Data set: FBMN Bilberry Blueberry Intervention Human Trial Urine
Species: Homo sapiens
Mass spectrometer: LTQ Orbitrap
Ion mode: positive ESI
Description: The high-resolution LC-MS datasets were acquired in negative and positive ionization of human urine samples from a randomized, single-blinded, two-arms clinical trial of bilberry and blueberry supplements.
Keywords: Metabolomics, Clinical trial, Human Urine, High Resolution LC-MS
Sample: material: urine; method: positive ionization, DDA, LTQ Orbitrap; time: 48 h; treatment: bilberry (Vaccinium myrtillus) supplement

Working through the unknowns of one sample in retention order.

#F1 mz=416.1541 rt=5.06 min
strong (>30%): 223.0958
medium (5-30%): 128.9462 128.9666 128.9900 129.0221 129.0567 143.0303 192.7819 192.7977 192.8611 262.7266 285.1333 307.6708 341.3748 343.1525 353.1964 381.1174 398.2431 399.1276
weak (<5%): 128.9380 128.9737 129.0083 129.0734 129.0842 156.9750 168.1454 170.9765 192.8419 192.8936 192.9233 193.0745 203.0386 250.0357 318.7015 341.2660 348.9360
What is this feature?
Tentative composition C18H26NO10+. Estimated probability 0.57.
Peak assignments: 170.9765 = C2H3O9+; 223.0958 = C12H15O4+; 285.1333 = C14H21O6+; 381.1174 = C18H21O9+ loss of H2O + NH3; 399.1276 = C18H23O10+ loss of NH3

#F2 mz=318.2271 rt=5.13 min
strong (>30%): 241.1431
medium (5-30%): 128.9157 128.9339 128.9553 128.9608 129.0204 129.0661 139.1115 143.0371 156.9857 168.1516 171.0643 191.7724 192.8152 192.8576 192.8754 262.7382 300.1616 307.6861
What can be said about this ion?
Tentative composition C16H32NO5+.

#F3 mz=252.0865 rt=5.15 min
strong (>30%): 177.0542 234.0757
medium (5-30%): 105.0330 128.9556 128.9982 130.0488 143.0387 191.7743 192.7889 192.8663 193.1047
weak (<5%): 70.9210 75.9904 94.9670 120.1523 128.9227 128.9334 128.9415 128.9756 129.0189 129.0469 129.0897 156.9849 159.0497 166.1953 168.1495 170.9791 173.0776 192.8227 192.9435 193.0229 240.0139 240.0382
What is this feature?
Neutral losses: H2O to 234.0757, C2H5NO2 to 177.0542. Formula candidates: C12H14NO5+ (36% of fragment height). If right, neutral C12H13NO5, [M+H]+. If C12H14NO5+: main product ions: 234.0757 C12H12NO4+, 177.0542 C10H9O3+, 130.0488 C5H8NO3+, 105.0330 C7H5O+.

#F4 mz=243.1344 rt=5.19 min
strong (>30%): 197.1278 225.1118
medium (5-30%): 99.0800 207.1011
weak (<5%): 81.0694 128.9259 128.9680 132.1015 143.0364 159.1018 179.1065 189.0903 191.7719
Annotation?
Likely formula C11H18N2O4 ([M+H]+, ion C11H19N2O4+). Much of the strong signal is not assigned to this ion.

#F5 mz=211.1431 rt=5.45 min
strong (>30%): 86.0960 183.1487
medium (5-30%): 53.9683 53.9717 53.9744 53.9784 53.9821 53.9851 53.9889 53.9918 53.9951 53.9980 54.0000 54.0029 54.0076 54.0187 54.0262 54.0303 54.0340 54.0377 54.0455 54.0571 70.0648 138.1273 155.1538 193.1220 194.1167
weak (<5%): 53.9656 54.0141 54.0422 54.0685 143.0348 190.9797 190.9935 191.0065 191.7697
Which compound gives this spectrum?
[M+H]+ of C11H18N2O2; a weak lead is Cyclo(proline-leucine), CC(C)CC1NC(=O)C2CCCN2C1=O or something close to it. A better scan would help confirm this. Estimated probability 0.52.
Structure candidates for C11H18N2O2 [M+H]+, most likely first: Cyclo(proline-leucine), CC(C)CC1NC(=O)C2CCCN2C1=O 0.52; CC(C)C1N=C(O)C2(C)CCCN2C1=O 0.03; other 0.45
Peak assignments: 53.9980 = C2NO+; 54.0340 = C3H4N+; 70.0648 = C4H8N+; 86.0960 = C5H12N+; 138.1273 = C9H16N+ loss of C2H3NO2; 155.1538 = C9H19N2+ loss of C2O2; 183.1487 = C10H19N2O+ loss of CO; 194.1167 = C11H16NO2+ loss of NH3

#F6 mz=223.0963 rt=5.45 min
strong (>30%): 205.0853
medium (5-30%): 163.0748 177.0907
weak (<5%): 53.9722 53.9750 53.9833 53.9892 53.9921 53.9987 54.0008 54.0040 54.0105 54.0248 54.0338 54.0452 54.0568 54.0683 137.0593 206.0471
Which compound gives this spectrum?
Likely formula C12H14O4 ([M+H]+, ion C12H15O4+). Estimated probability 0.70.
Structure candidates for C12H14O4 [M+H]+, most likely first: dimecrotic acid, COc1ccc(C(C)=CC(=O)O)c(OC)c1 0.09; 7,8-dihydroxy-3,5,7-trimethyl-8H-isochromen-6-one, CC1=CC2=C(C)C(=O)C(C)(O)C(O)C2=CO1 0.06; other 0.85
Peak assignments: 163.0748 = C10H11O2+ loss of C2H4O2; 177.0907 = C11H13O2+ loss of CH2O2; 205.0853 = C12H13O3+ loss of H2O

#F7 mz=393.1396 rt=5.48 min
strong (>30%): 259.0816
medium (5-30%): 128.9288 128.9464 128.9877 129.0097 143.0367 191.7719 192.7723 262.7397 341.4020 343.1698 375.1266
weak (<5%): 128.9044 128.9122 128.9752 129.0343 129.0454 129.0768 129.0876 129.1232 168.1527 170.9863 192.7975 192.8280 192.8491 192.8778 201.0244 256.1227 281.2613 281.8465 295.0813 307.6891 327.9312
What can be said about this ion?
Tentative composition C17H21N4O7+. Estimated probability 0.57.
Structure candidates for C17H20N4O7 [M+H]+, most likely first: Riboflavol, Cc1cc2nc3c(=O)n(O)c(=O)nc-3n(CC(O)C(O)C(O)CO)c2cc1C 0.23; Cc1cc2nc3c(=O)[nH]c(=O)nc-3n(CC(O)C(O)C(O)CO)c2cc1CO 0.19; other 0.58
Peak assignments: 129.0768 = C4H9N4O+; 259.0816 = C12H11N4O3+

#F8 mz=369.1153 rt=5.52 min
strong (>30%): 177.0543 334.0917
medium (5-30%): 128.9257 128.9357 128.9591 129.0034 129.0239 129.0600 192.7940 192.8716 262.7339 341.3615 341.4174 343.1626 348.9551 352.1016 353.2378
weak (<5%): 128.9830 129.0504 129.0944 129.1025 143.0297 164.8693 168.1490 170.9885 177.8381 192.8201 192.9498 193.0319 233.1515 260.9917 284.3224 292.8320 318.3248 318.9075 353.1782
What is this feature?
Tentative composition C15H22NaO9+. Much of the strong signal is not assigned to this ion.

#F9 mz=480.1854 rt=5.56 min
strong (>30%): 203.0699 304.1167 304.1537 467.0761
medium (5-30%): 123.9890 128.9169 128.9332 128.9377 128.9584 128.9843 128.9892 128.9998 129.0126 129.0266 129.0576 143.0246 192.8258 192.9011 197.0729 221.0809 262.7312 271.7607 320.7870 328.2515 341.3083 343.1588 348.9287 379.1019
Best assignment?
Neutral losses: C6H8O6 to 304.1537. Formula candidates: C23H30NO10+ (48% of fragment height). If right, neutral C23H26O10, [M+NH4]+. If C23H30NO10+: fragments: 379.1019 C18H19O9+, 304.1537 C17H22NO4+, 304.1167 C16H18NO5+, 221.0809 C12H13O4+, 203.0699 C12H11O3+.

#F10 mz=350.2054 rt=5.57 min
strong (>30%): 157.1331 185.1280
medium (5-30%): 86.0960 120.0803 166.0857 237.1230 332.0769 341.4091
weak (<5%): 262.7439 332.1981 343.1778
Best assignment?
[M+H]+ of C18H27N3O4; a weak lead is Ala-Leu-Phe, CC(C)CC(NC(=O)C(C)N)C(=O)NC(Cc1ccccc1)C(=O)O or something close to it. Estimated probability 0.51.
Structure candidates for C18H27N3O4 [M+H]+, most likely first: Ala-Leu-Phe, CC(C)CC(NC(=O)C(C)N)C(=O)NC(Cc1ccccc1)C(=O)O 0.28; Ala-Ile-Phe, CCC(C)C(NC(=O)C(C)N)C(=O)NC(Cc1ccccc1)C(=O)O 0.07; other 0.65
Peak assignments: 86.0960 = C5H12N+; 120.0803 = C8H10N+; 157.1331 = C8H17N2O+; 166.0857 = C9H12NO2+; 185.1280 = C9H17N2O2+; 237.1230 = C12H17N2O3+

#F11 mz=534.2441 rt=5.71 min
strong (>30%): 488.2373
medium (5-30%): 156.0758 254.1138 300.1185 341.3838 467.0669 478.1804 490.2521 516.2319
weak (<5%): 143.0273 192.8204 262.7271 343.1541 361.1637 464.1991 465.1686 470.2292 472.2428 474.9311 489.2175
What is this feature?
Neutral losses: H2O to 516.2319, CH2O2 to 488.2373. Formula candidates: C26H36N3O9+ (62% of fragment height). If right, neutral C26H35N3O9, [M+H]+. If C26H36N3O9+: main product ions: 516.2319 C26H34N3O8+, 490.2521 C25H36N3O7+, 488.2373 C25H34N3O7+, 478.1804 C22H28N3O9+, 472.2428 C25H34N3O6+, 343.1541 C20H23O5+, 300.1185 C12H18N3O6+, 254.1138 C11H16N3O4+, 156.0758 C6H10N3O2+.

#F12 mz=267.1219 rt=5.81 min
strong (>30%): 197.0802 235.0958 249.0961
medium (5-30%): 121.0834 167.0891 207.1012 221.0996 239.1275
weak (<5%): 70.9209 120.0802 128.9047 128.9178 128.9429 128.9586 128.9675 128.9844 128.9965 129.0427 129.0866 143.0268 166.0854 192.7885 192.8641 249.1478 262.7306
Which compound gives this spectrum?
Tentative composition C14H19O5+. A better scan would help confirm this. Estimated probability 0.69.
Structure candidates for C14H18O5 [M+H]+, most likely first: COC1=C(OC)C(=O)C(CCC(C)C=O)=C(C)C1=O 0.15; other 0.85
Peak assignments: 197.0802 = C10H13O4+ loss of C4H6O; 207.1012 = C12H15O3+ loss of C2H4O2; 235.0958 = C13H15O4+ loss of CH4O; 239.1275 = C13H19O4+ loss of CO

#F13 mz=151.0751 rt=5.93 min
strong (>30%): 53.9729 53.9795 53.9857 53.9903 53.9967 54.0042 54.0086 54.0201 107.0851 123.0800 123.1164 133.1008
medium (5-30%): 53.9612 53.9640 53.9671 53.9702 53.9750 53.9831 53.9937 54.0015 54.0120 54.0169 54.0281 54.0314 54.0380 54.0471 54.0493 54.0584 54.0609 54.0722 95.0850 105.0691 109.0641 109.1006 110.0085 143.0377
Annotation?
Composition C9H11O2+; not identified further. Much of the strong signal is not assigned to this ion.

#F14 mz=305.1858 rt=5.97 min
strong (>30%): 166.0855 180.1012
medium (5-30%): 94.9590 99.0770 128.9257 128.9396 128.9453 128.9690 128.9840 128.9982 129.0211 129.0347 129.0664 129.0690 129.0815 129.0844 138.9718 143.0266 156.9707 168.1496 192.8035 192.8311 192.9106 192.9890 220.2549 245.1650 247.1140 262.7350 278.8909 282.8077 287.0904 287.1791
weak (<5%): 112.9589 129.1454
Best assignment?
Likely formula C17H24N2O3 ([M+H]+, ion C17H25N2O3+). Estimated probability 0.81.
Peak assignments: 129.0664 = C5H9N2O2+; 129.0690 = C10H9+; 166.0855 = C9H12NO2+; 180.1012 = C10H14NO2+; 245.1650 = C15H21N2O+ loss of C2H4O2

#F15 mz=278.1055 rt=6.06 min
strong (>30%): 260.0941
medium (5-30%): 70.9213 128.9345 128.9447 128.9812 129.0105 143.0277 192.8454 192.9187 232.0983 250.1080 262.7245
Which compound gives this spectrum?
Neutral losses: H2O to 260.0941. Formula candidates: C11H20NO5S+ (27% of fragment height).
